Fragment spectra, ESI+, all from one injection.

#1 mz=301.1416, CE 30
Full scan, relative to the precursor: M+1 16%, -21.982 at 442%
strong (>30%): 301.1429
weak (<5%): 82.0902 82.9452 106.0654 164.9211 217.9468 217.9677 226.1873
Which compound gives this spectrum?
Composition C16H22NaO4+; not identified further. This ion alone may not settle the call. tR 2.3 min.

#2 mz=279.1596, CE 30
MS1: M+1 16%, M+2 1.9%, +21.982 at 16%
strong (>30%): 149.0236 [C8H5O3+]
What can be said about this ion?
Tentatively Dibutyl phthalate, CCCCOC(=O)c1ccccc1C(=O)OCCCC or a related isomer (C16H22O4, [M+H]+). Class: Benzene and substituted derivatives. tR 2.3 min.
Structure candidates for C16H22O4 [M+H]+, most likely first: Dibutyl phthalate, CCCCOC(=O)c1ccccc1C(=O)OCCCC, p=0.47 | Diisobutyl phthalate, CC(C)COC(=O)c1ccccc1C(=O)OCC(C)C, p=0.06 | Octyl hydrogen phthalate, CCCCCCCCOC(=O)c1ccccc1C(=O)O, p=0.05 | not listed, p=0.42

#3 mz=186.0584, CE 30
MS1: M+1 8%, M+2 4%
strong (>30%): 186.0584 [C8H12NO2S+ precursor]
medium (5-30%): 106.0653 [C7H8N+ (loss of CH4O2S)]
weak (<5%): 93.0574 [C6H7N+•] 168.0476 [C8H10NOS+ (loss of H2O)]
Best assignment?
Tentative composition C8H12NO2S+. The call may need more than this one scan. tR 2.3 min.

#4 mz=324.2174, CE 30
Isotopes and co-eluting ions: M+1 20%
strong (>30%): 149.0236 [C8H5O3+]
medium (5-30%): 205.0859 212.8862
weak (<5%): 304.1989
Identity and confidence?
[M+NH4]+ of C18H26O4; probably Dipentyl phthalate, CCCCCOC(=O)c1ccccc1C(=O)OCCCCC or a near isomer. Class: Benzene and substituted derivatives. tR 2.3 min.

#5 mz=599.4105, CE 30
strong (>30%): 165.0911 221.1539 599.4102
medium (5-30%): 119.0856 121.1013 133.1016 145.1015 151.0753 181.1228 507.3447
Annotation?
Small ions: 145.1015 C11H13+, 133.1016 C10H13+, 121.1013 C9H13+, 119.0856 C9H11+. tR 2.3 min.

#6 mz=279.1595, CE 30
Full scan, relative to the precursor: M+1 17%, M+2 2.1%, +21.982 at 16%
strong (>30%): 149.0235 [C8H5O3+]
weak (<5%): 205.0860
What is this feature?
Tentatively Dibutyl phthalate, CCCCOC(=O)c1ccccc1C(=O)OCCCC or a related isomer (C16H22O4, [M+H]+). Class: Benzene and substituted derivatives. tR 2.3 min.
Structure candidates for C16H22O4 [M+H]+, most likely first: Dibutyl phthalate, CCCCOC(=O)c1ccccc1C(=O)OCCCC, p=0.48 | Diisobutyl phthalate, CC(C)COC(=O)c1ccccc1C(=O)OCC(C)C, p=0.06 | Octyl hydrogen phthalate, CCCCCCCCOC(=O)c1ccccc1C(=O)O, p=0.05 | not listed, p=0.41

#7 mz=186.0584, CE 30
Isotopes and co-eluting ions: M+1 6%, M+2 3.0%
strong (>30%): 186.0583 [C8H12NO2S+ precursor]
medium (5-30%): 106.0653 [C7H8N+ (loss of CH4O2S)]
weak (<5%): 93.0574 [C6H7N+•] 168.0476 [C8H10NOS+ (loss of H2O)]
Which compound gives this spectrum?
Tentative composition C8H12NO2S+. The call may need more than this one scan. tR 2.3 min.

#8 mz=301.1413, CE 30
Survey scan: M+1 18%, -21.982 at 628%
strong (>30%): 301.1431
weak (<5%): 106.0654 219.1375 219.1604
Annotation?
Composition C16H22NaO4+; not identified further. This ion alone may not settle the call. tR 2.3 min.

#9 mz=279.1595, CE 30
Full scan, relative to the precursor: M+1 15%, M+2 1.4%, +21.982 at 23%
strong (>30%): 149.0236 [C8H5O3+]
weak (<5%): 80.9480
What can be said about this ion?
Tentatively Dibutyl phthalate, CCCCOC(=O)c1ccccc1C(=O)OCCCC or a related isomer (C16H22O4, [M+H]+). Class: Benzene and substituted derivatives. tR 2.4 min.
Structure candidates for C16H22O4 [M+H]+, most likely first: Dibutyl phthalate, CCCCOC(=O)c1ccccc1C(=O)OCCCC, p=0.47 | Diisobutyl phthalate, CC(C)COC(=O)c1ccccc1C(=O)OCC(C)C, p=0.05 | Octyl hydrogen phthalate, CCCCCCCCOC(=O)c1ccccc1C(=O)O, p=0.04 | not listed, p=0.44

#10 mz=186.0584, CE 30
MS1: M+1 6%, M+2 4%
strong (>30%): 186.0584 [C8H12NO2S+ precursor]
medium (5-30%): 106.0653 [C7H8N+ (loss of CH4O2S)]
weak (<5%): 93.0574 [C6H7N+•] 168.0477 [C8H10NOS+ (loss of H2O)]
Which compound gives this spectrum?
Tentative composition C8H12NO2S+. The call may need more than this one scan. tR 2.4 min.

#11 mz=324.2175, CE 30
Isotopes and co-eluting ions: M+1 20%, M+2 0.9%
strong (>30%): 149.0236 [C8H5O3+]
medium (5-30%): 205.0861
weak (<5%): 139.1246 149.9927 152.1496 161.0250 279.1614 304.2141
Which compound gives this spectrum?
Composition C18H30NO4+; not identified further. Class: Benzene and substituted derivatives. A better scan would help confirm this. tR 2.4 min.
Structure candidates for C18H26O4 [M+NH4]+, most likely first: Dipentyl phthalate, CCCCCOC(=O)c1ccccc1C(=O)OCCCCC, p=0.14 | CCC(C)COC(=O)c1ccccc1C(=O)OCC(C)CC, p=0.03 | Diisopentyl phthalate, CC(C)CCOC(=O)c1ccccc1C(=O)OCCC(C)C, p=0.03 | not listed, p=0.80

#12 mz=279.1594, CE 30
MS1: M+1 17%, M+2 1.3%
strong (>30%): 149.0236 [C8H5O3+]
weak (<5%): 205.0861
Annotation?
Tentatively Dibutyl phthalate, CCCCOC(=O)c1ccccc1C(=O)OCCCC or a related isomer (C16H22O4, [M+H]+). Class: Benzene and substituted derivatives. tR 2.4 min.
Structure candidates for C16H22O4 [M+H]+, most likely first: Dibutyl phthalate, CCCCOC(=O)c1ccccc1C(=O)OCCCC, p=0.48 | Diisobutyl phthalate, CC(C)COC(=O)c1ccccc1C(=O)OCC(C)C, p=0.07 | Octyl hydrogen phthalate, CCCCCCCCOC(=O)c1ccccc1C(=O)O, p=0.05 | not listed, p=0.40

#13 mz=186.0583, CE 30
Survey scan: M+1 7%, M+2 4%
strong (>30%): 186.0583 [C8H12NO2S+ precursor]
medium (5-30%): 106.0653 [C7H8N+ (loss of CH4O2S)]
weak (<5%): 93.0574 [C6H7N+•] 168.0475 [C8H10NOS+ (loss of H2O)]
Best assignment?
Tentative composition C8H12NO2S+. The call may need more than this one scan. tR 2.4 min.

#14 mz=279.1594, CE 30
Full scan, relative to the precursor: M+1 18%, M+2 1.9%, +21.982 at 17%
strong (>30%): 149.0236 [C8H5O3+]
weak (<5%): 205.0862
Identity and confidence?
Tentatively Dibutyl phthalate, CCCCOC(=O)c1ccccc1C(=O)OCCCC or a related isomer (C16H22O4, [M+H]+). Class: Benzene and substituted derivatives. tR 2.4 min.
Structure candidates for C16H22O4 [M+H]+, most likely first: Dibutyl phthalate, CCCCOC(=O)c1ccccc1C(=O)OCCCC, p=0.48 | Diisobutyl phthalate, CC(C)COC(=O)c1ccccc1C(=O)OCC(C)C, p=0.07 | Octyl hydrogen phthalate, CCCCCCCCOC(=O)c1ccccc1C(=O)O, p=0.05 | not listed, p=0.40

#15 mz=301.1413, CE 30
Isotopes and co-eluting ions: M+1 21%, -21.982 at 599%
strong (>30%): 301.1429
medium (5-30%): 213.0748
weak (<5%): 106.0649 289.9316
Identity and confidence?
Composition C16H22NaO4+; not identified further. This ion alone may not settle the call. tR 2.4 min.

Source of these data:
Species: Arabidopsis thaliana
Mass spectrometer: Thermo Q Exactive HF hybrid Orbitrap
Sample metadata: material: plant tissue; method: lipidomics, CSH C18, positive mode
Project: Arabidopsis Nit1 knockout metabolomics
Accession: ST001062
